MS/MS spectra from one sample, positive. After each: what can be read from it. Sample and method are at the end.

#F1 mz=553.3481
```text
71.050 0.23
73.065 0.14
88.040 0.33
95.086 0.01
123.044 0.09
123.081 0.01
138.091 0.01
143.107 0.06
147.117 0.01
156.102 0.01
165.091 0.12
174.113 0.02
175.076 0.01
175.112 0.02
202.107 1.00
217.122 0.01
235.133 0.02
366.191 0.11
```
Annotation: Formula candidates: C29H49N2O8+, score 0.64. Assuming C29H49N2O8+: fragment formulas: 366.191 C19H28NO6+, 202.107 C9H16NO4+, 165.091 C10H13O2+, 143.107 C8H15O2+, 123.044 C7H7O2+, 88.040 C3H6NO2+, 73.065 C4H9O+, 71.050 C4H7O+. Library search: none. Retention time: 15.0 min.

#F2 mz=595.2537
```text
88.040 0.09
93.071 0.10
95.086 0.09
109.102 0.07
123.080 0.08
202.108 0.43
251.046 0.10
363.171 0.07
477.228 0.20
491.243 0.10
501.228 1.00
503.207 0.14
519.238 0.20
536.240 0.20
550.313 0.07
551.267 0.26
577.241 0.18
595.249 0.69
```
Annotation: Mass differences fit CO2 to 551.267. Fragments with one fitting formula: 123.080 C8H11O+, 95.086 C7H11+, 93.071 C7H9+, 88.040 C3H6NO2+. Formula: undetermined. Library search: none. Retention time: 15.0 min.

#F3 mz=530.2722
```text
71.050 0.32 [C4H7O+]
73.066 0.13 [C4H9O+]
95.086 0.22 [C7H11+]
109.102 0.17 [C8H13+]
121.065 0.75 [C8H9O+]
149.075 0.20
215.105 0.14 [C12H16NaO2+]
224.089 1.00 [C9H15NNaO4+]
225.093 0.38
303.195 0.15 [C17H28NaO3+]
304.196 0.33
324.289 0.18
371.257 0.15 [C22H36NaO3+ (loss of C5H5NO5)]
401.319 0.21
473.394 0.13
475.246 0.14
487.252 0.19
503.242 0.31
```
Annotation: Tentative composition C27H41NNaO8+. Retention time: 15.1 min.

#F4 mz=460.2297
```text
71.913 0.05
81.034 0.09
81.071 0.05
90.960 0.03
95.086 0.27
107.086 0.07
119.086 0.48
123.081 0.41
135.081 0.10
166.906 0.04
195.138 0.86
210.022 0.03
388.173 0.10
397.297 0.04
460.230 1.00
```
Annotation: Fragments with one fitting formula: 135.081 C9H11O+, 123.081 C8H11O+, 119.086 C9H11+, 107.086 C8H11+, 95.086 C7H11+, 81.071 C6H9+, 81.034 C5H5O+. Formula candidates: C20H34N3O9+, score 0.27; C18H39NO10P+, score 0.24. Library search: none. Retention time: 15.1 min.

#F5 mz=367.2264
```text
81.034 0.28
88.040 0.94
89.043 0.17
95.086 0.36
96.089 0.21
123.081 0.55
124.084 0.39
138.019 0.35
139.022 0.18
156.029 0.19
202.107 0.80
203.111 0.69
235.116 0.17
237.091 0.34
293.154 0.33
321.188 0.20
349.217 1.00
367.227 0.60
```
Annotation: Mass differences fit H2O to 349.217. Fragments with one fitting formula: 123.081 C8H11O+, 95.086 C7H11+, 88.040 C3H6NO2+, 81.034 C5H5O+. Formula: undetermined. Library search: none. Retention time: 15.1 min.

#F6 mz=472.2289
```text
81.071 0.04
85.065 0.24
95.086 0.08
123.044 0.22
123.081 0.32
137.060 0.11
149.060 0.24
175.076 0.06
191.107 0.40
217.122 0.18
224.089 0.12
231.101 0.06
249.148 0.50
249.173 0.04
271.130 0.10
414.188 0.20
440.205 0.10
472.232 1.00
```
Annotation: Mass differences fit CH4O to 440.205. Fragments with one fitting formula: 123.081 C8H11O+, 123.044 C7H7O2+, 95.086 C7H11+, 85.065 C5H9O+, 81.071 C6H9+. Formula candidates: C21H34N3O9+, score 0.13. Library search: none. Retention time: 15.2 min.

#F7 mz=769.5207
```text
93.071 0.22 [C7H9+]
107.086 0.81 [C8H11+]
109.066 0.21 [C7H9O+]
109.101 0.25 [C8H13+]
123.081 0.45 [C8H11O+]
125.096 1.00 [C8H13O+]
126.100 0.25
135.081 0.24 [C9H11O+]
149.096 0.80 [C10H13O+]
150.100 0.21
153.091 0.41 [C9H13O2+]
167.106 0.39 [C10H15O2+]
259.092 0.49
265.180 0.28 [C16H25O3+]
462.329 0.33
640.429 0.37 [C34H60N2O9+•]
658.440 0.99 [C34H62N2O10+•]
676.451 0.41 [C34H64N2O11+•]
```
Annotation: Tentative composition C41H73N2O11+. This ion alone may not settle the call. Retention time: 15.4 min.

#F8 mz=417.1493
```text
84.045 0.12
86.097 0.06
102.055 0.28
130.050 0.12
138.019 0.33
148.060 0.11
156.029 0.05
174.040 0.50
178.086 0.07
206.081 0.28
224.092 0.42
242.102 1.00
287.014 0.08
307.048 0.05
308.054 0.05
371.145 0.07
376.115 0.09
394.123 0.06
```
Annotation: Fragments with one fitting formula: 130.050 C5H8NO3+, 102.055 C4H8NO2+, 86.097 C5H12N+, 84.045 C4H6NO+. Formula candidates: C17H25N2O10+, score 0.41. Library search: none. Retention time: 15.6 min.

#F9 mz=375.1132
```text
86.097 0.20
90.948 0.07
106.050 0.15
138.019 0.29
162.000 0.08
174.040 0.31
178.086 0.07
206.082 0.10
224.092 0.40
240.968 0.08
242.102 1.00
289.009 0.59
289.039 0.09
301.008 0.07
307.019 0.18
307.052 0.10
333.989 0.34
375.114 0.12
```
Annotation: Mass differences fit C5H8 to 307.052. Fragments with one fitting formula: 106.050 C3H8NO3+, 86.097 C5H12N+. Formula: undetermined. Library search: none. Retention time: 15.6 min.

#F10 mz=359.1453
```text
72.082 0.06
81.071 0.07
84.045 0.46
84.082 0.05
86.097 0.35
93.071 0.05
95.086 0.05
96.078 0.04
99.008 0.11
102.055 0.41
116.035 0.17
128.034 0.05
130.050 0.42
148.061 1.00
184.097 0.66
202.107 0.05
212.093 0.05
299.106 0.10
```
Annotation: Formula candidates: C15H23N2O8+, score 0.63. Assuming C15H23N2O8+: fragment formulas: 202.107 C9H16NO4+, 184.097 C9H14NO3+, 148.061 C5H10NO4+, 130.050 C5H8NO3+, 128.034 C5H6NO3+, 116.035 C4H6NO3+, 102.055 C4H8NO2+, 99.008 C4H3O3+, 95.086 C7H11+, 93.071 C7H9+, 86.097 C5H12N+, 84.082 C5H10N+, 84.045 C4H6NO+, 81.071 C6H9+, 72.082 C4H10N+. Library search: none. Retention time: 15.6 min.

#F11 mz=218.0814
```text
71.013 0.02
86.097 0.02
93.071 0.02
94.900 0.03
99.008 0.24 [C4H3O3+ (loss of C8H9N)]
103.055 0.04 [C8H7+ (loss of C4H5NO3)]
120.081 1.00 [C8H10N+ (loss of C4H2O3)]
128.952 0.02
135.926 0.04
149.012 0.06
153.937 0.26
167.023 0.02
171.947 0.05
172.075 0.02
176.953 0.02
177.007 0.02
194.943 0.03
218.082 0.08 [precursor]
```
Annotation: C12H12NO3+; most likely C12H11NO3 as [M+H]+. No structure assigned. A better scan would help confirm this. Retention time: 15.7 min.

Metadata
Study organism: Streptomyces
Acquired on: Q Exactive
Extract: methanol
Dataset: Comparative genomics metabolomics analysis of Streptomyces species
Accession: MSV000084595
